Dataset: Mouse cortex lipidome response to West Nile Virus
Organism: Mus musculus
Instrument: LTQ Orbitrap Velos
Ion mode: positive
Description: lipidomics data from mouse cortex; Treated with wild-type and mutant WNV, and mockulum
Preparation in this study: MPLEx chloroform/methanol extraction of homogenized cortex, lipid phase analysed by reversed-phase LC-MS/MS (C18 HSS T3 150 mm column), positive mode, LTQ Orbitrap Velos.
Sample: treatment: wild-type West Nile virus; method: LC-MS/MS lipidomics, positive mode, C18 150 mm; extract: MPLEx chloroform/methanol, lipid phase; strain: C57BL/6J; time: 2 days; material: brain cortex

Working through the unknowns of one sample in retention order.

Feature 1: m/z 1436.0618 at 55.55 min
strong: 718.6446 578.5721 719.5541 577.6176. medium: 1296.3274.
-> Tentative composition C78H153N2O16P2+. This ion alone may not settle the call. Some main peaks are unassigned, so the spectrum may be mixed.

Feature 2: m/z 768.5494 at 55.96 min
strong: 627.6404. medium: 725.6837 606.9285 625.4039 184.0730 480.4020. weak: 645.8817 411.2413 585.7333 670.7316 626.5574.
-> Tentative composition C43H79NO8P+. Some main peaks are unassigned, so the spectrum may be mixed.

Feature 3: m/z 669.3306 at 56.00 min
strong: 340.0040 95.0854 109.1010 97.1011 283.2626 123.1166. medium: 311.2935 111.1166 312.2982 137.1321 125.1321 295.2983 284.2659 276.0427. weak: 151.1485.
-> Fragments with one fitting formula: 137.1321 C10H17+, 125.1321 C9H17+, 123.1166 C9H15+, 111.1166 C8H15+, 109.1010 C8H13+, 97.1011 C7H13+, 95.0854 C7H11+.

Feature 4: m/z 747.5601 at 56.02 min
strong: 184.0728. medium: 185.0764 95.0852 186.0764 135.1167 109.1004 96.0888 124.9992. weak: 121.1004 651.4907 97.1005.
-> Tentatively the lipid PC 32:2 (C40H76NO8P, [M+NH4]+). A better scan would help confirm this. Confidence 0.69.
Peaks: 184.0728 C5H15NO4P+ | 135.1167 C10H15+ | 124.9992 C2H6O4P+ | 121.1004 C9H13+ | 109.1004 C8H13+ | 97.1005 C7H13+ | 95.0852 C7H11+

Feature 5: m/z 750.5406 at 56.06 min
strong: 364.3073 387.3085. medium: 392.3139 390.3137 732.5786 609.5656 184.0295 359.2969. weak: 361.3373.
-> Ion formula C43H77NO7P+; adduct and structure open. A better scan would help confirm this.

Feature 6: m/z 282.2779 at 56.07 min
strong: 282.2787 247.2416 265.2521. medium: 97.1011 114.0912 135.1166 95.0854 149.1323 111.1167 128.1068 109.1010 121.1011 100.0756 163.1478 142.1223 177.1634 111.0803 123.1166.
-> Tentatively the lipid FA 18:1 amide (C18H35NO, [M+H]+). Confidence 0.53.
Peaks: 282.2787 precursor | 265.2521 C18H33O+ (loss of NH3) | 247.2416 C18H31+ (loss of H2O + NH3) | 149.1323 C11H17+ | 142.1223 C8H16NO+ | 135.1166 C10H15+ | 128.1068 C7H14NO+ | 123.1166 C9H15+ | 121.1011 C9H13+ | 114.0912 C6H12NO+ | 111.1167 C8H15+ | 111.0803 C7H11O+ | 109.1010 C8H13+ | 100.0756 C5H10NO+ | 97.1011 C7H13+ | 95.0854 C7H11+

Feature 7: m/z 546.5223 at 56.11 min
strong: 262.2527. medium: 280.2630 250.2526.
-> Tentatively the lipid Cer 36:2;O2 (C36H69NO3, [M+H-H2O]+). Confidence 0.63.
Peaks: 280.2630 C18H34NO+ | 262.2527 C18H32N+ | 250.2526 C17H32N+

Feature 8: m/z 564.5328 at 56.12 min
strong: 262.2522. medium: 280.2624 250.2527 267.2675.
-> Tentatively the lipid Cer 36:2;O2 (C36H69NO3, [M+H]+). Confidence 0.64.
Peaks: 280.2624 C18H34NO+ | 267.2675 C18H35O+ | 262.2522 C18H32N+ | 250.2527 C17H32N+

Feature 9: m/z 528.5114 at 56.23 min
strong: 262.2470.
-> Tentative composition C36H66NO+. This ion alone may not settle the call. Some main peaks are unassigned, so the spectrum may be mixed.

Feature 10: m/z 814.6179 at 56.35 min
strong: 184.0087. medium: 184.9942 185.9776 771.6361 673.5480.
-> Tentative composition C44H88NNaO8P+. The selected precursor is its M+2 isotope peak.

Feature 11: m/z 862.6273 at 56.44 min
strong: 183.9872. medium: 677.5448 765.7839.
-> Tentative composition C50H89NO8P+. A better scan would help confirm this.

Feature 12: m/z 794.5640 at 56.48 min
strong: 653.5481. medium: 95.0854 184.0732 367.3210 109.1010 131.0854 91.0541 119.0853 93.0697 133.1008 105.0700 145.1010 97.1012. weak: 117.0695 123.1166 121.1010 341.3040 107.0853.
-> Ion formula C45H81NO8P+; adduct and structure open.

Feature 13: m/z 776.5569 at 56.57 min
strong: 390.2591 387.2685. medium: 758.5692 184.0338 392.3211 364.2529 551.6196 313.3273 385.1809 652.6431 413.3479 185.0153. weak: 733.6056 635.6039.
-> Ion formula C45H79NO7P+; adduct and structure open. A better scan would help confirm this.

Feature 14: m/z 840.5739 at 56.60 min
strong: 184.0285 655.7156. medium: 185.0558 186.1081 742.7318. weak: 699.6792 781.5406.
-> Tentative composition C46H83NO10P+. A better scan would help confirm this.

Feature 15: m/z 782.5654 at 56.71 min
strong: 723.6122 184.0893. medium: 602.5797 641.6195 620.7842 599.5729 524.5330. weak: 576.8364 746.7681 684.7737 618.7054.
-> Tentative composition C44H81NO8P+. Some main peaks are unassigned, so the spectrum may be mixed.

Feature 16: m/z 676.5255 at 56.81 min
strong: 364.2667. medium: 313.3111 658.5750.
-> Ion formula C37H75NO7P+; adduct and structure open. A better scan would help confirm this.

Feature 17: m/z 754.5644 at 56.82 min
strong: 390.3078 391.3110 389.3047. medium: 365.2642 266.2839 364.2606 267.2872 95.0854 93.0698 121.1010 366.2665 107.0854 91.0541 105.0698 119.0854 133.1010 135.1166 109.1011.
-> Fragments with one fitting formula: 135.1166 C10H15+, 133.1010 C10H13+, 121.1010 C9H13+, 119.0854 C9H11+, 109.1011 C8H13+, 107.0854 C8H11+, 105.0698 C8H9+, 95.0854 C7H11+, 93.0698 C7H9+, 91.0541 C7H7+.

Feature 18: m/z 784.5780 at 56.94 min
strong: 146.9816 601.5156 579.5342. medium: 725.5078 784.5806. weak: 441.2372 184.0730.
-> Tentative composition C42H84NNaO8P+. Confidence 0.63.
Peaks: 784.5806 precursor | 725.5078 C39H75NaO8P+ (loss of C3H9N) | 441.2372 C21H39NaO6P+ | 146.9816 C2H5NaO4P+

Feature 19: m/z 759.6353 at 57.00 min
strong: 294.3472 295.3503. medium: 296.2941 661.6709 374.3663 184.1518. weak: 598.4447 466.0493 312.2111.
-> Tentative composition C43H88N2O6P+. A better scan would help confirm this. Some main peaks are unassigned, so the spectrum may be mixed.

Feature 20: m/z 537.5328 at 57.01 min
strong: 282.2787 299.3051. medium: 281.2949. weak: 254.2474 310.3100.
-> Tentatively N-[2-(hexadecanoylamino)ethyl]hexadecanamide, CCCCCCCCCCCCCCCC(=O)NCCNC(=O)CCCCCCCCCCCCCCC or a related isomer (C34H68N2O2, [M+H]+). Likely class: Fatty Acyls. Confidence 0.57.
Peaks: 310.3100 C20H40NO+ | 299.3051 C18H39N2O+ | 282.2787 C18H36NO+ | 281.2949 C18H37N2+ | 254.2474 C16H32NO+
Possible structures for C34H68N2O2 [M+H]+ (probability): N-[2-(hexadecanoylamino)ethyl]hexadecanamide, CCCCCCCCCCCCCCCC(=O)NCCNC(=O)CCCCCCCCCCCCCCC, p=0.57 | CCCCCCCCCCCCCCCCCC(=O)NCCNC(=O)CCCCCCCCCCCCC (in silico), p=0.04 | something else, p=0.39

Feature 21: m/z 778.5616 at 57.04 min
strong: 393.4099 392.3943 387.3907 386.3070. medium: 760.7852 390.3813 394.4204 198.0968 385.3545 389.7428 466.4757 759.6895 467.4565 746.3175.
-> Tentative composition C45H79NO7P+. The selected precursor is its M+2 isotope peak.

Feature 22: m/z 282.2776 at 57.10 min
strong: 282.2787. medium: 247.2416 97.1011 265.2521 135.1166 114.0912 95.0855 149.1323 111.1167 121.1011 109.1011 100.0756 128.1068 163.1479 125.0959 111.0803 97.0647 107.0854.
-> Tentatively the lipid FA 18:1 amide (C18H35NO, [M+H]+). Confidence 0.53.
Peaks: 282.2787 precursor | 265.2521 C18H33O+ (loss of NH3) | 247.2416 C18H31+ (loss of H2O + NH3) | 149.1323 C11H17+ | 135.1166 C10H15+ | 128.1068 C7H14NO+ | 125.0959 C8H13O+ | 121.1011 C9H13+ | 114.0912 C6H12NO+ | 111.1167 C8H15+ | 111.0803 C7H11O+ | 109.1011 C8H13+ | 107.0854 C8H11+ | 100.0756 C5H10NO+ | 97.1011 C7H13+ | 97.0647 C6H9O+ | 95.0855 C7H11+

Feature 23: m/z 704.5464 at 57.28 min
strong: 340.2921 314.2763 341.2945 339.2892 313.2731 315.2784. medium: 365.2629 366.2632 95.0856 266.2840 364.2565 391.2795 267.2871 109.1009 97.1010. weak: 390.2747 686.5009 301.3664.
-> Fragments with one fitting formula: 109.1009 C8H13+, 97.1010 C7H13+, 95.0856 C7H11+.

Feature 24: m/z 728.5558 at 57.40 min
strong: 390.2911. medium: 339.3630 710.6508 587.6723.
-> Tentatively the lipid PE 36:1 (C41H80NO8P, [M+H-H2O]+). A better scan would help confirm this. Confidence 0.67.
Peaks: 339.3630 C23H47O+

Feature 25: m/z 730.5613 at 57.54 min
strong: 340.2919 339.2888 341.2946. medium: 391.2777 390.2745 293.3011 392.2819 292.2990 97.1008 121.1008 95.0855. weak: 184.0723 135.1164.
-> Fragments with one fitting formula: 121.1008 C9H13+, 97.1008 C7H13+, 95.0855 C7H11+.
